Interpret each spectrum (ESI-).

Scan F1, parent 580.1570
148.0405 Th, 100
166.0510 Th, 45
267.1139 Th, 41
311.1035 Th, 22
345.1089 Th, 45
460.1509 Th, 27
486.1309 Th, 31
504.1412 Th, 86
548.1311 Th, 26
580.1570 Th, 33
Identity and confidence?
Losses from the precursor: CH4O to 548.1311. Formula candidates: C28H26N3O11-, score 0.21. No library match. Energy setting: 27.5.

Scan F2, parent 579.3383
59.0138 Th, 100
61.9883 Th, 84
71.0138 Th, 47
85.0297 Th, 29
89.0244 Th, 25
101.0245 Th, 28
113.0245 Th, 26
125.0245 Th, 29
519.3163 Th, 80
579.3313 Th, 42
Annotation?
Losses from the precursor: C2H4O2 to 519.3163. Fragments with one fitting formula: 125.0245 C6H5O3-, 113.0245 C5H5O3-, 101.0245 C4H5O3-, 89.0244 C3H5O3-, 85.0297 C4H5O2-, 71.0138 C3H3O2-, 59.0138 C2H3O2-. No formula scored well. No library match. Energy setting: 27.5.

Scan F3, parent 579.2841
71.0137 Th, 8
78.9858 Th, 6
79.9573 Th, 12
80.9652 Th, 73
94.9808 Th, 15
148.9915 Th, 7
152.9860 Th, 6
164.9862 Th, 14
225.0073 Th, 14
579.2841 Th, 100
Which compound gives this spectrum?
Probably SQMG 18:2, C27H48O11S, as [M-H]-. Energy setting: 27.5.
Assigned peaks: 579.2841 C27H47O11S- (precursor) | 225.0073 C6H9O7S- | 164.9862 C4H5O5S- | 152.9860 C3H5O5S- | 148.9915 C4H5O4S- | 94.9808 CH3O3S- | 80.9652 HO3S- | 78.9858 CH3O2S- | 71.0137 C3H3O2-

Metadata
Species named by the depositors: Calliandra haematocephala
Instrument: Q Exactive
Data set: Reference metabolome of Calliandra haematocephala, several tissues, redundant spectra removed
